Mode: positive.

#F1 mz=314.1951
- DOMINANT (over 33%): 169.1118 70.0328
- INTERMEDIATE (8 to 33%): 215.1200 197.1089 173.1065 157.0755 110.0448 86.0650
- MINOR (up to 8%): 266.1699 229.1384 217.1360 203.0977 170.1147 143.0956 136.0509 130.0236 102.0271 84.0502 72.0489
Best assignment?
Small ions: 173.1065 C11H13N2+, 157.0755 C10H9N2+. No formula scored well. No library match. tR 1.5 min.

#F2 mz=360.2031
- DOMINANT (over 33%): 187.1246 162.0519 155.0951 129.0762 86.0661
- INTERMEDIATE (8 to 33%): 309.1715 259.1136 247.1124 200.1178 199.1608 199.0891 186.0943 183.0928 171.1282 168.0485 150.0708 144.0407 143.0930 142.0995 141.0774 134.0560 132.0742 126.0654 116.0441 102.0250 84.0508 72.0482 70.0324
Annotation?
Small ions: 126.0654 C5H8N3O+. No formula scored well. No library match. tR 1.5 min.

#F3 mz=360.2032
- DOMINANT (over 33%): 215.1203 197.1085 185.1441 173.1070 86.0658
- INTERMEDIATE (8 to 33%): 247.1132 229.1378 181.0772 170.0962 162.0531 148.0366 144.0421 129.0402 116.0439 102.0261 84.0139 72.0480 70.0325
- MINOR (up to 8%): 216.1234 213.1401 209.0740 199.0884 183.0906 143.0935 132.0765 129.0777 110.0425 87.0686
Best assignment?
Small ions: 173.1070 C11H13N2+, 170.0962 C12H12N+. No formula scored well. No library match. tR 2.2 min.

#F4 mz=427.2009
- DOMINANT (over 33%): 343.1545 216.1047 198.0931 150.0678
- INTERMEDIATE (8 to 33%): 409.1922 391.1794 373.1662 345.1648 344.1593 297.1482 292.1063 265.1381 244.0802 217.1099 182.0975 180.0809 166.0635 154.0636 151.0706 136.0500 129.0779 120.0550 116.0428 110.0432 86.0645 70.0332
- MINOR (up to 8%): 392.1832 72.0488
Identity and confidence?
Mass differences fit 2 H2O to 391.1794. Small ions: 120.0550 C6H6N3+. No formula scored well. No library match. tR 2.1 min.

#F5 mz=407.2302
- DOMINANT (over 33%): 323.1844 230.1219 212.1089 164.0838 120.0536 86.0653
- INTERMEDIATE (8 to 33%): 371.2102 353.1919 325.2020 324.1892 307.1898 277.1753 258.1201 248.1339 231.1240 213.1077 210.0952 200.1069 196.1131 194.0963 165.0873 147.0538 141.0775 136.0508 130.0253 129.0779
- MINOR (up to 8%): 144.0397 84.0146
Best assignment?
No formula scored well. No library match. tR 2.1 min.

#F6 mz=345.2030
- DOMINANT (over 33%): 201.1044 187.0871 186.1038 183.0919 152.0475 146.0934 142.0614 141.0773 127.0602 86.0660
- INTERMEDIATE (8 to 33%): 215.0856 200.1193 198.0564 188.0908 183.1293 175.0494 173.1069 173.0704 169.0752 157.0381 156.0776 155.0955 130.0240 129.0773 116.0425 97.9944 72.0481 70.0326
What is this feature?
Small ions: 173.1069 C11H13N2+. No formula scored well. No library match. tR 2.4 min.

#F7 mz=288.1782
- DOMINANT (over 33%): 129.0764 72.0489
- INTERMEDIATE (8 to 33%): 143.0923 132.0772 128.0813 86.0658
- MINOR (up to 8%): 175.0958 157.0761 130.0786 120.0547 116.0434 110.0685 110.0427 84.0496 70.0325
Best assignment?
Likely magnesium adduct ion: MgC13H28O5+. tR 2.4 min.

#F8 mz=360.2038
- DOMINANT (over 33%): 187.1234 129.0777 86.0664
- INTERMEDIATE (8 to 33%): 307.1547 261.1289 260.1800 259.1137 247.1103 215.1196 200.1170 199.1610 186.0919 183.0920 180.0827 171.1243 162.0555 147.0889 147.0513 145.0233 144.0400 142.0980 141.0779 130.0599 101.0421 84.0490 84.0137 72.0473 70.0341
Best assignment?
No formula scored well. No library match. tR 1.5 min.

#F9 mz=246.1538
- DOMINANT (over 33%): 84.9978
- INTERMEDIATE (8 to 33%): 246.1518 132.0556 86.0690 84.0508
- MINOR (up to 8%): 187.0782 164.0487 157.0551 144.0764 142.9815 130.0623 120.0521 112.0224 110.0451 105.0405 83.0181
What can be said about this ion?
Small ions: 144.0764 C5H10N3O2+. Ranked ion formulas (unconfirmed): C12H24NO2S+ 0.13. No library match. tR 1.6 min.

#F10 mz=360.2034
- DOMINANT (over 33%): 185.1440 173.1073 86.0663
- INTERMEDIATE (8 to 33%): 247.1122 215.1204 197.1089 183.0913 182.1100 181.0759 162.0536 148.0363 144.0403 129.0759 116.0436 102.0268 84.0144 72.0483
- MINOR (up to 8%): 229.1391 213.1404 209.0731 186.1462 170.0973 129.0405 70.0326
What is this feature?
Small ions: 173.1073 C11H13N2+. No formula scored well. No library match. tR 2.2 min.

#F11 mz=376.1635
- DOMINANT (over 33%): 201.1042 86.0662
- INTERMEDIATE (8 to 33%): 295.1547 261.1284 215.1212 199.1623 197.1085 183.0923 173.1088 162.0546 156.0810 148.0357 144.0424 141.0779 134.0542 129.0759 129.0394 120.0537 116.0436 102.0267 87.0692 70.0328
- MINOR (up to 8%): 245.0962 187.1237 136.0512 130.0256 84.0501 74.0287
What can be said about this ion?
Small ions: 156.0810 C11H10N+. No formula scored well. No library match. tR 1.7 min.

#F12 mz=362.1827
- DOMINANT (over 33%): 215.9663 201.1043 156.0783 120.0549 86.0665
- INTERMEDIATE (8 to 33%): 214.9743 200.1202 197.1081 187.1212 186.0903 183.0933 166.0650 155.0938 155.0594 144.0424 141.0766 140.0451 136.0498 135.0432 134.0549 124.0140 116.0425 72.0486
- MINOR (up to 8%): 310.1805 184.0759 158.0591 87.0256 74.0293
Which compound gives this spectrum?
Small ions: 141.0766 C5H9N4O+, 140.0451 C5H6N3O2+, 120.0549 C6H6N3+. No formula scored well. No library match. tR 1.8 min.

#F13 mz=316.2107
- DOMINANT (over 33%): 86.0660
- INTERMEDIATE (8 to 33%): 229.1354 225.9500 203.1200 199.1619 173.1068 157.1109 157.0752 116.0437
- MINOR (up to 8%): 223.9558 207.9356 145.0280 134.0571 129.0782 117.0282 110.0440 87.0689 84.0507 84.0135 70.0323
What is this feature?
Small ions: 173.1068 C11H13N2+, 157.0752 C10H9N2+. No formula scored well. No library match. tR 1.7 min.

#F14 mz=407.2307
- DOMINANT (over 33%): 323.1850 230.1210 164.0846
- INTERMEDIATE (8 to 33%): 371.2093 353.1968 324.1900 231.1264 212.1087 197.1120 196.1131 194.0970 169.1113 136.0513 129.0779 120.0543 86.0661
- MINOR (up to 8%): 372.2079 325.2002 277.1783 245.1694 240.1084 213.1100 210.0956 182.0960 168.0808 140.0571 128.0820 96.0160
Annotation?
Mass differences fit 2 H2O to 371.2093, 3 H2O to 353.1968. No formula scored well. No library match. tR 2.1 min.

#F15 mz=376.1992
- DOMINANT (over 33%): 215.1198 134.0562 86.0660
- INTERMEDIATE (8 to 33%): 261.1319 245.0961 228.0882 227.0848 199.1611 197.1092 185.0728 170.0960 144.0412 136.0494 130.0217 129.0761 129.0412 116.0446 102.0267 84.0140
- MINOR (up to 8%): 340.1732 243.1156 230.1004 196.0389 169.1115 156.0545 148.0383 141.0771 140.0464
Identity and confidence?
Small ions: 170.0960 C12H12N+, 141.0771 C5H9N4O+. No formula scored well. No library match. tR 1.8 min.

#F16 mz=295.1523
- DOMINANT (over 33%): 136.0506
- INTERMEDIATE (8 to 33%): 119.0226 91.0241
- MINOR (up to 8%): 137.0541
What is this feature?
No formula scored well. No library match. tR 2.1 min.

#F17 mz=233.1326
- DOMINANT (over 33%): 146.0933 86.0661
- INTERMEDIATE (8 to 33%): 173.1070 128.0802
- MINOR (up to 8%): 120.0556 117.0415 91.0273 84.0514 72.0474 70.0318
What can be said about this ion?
No formula scored well. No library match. tR 2.0 min.

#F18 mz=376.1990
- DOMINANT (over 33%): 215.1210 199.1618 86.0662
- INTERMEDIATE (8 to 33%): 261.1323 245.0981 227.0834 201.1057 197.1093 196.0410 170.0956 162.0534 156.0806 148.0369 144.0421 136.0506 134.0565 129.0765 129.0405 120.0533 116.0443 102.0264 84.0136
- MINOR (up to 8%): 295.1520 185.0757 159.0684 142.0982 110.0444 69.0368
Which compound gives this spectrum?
Small ions: 170.0956 C12H12N+, 156.0806 C11H10N+. No formula scored well. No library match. tR 1.8 min.

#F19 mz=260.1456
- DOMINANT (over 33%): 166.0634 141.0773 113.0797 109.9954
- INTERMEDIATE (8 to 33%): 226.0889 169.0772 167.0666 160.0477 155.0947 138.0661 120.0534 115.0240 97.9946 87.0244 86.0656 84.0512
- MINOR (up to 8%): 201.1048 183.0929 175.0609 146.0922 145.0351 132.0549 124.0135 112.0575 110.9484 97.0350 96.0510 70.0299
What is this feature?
No formula scored well. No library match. tR 1.9 min.

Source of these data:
Organism listed for the study: Several mushrooms species
Instrument: impact HD
Extract: methanol
Setting: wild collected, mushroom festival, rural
Material: mushroom fruiting body tissue
Project: Mount Pisgah Mushrooms 2019 Samples
Keywords: Mushrooms, Mount Pisgah
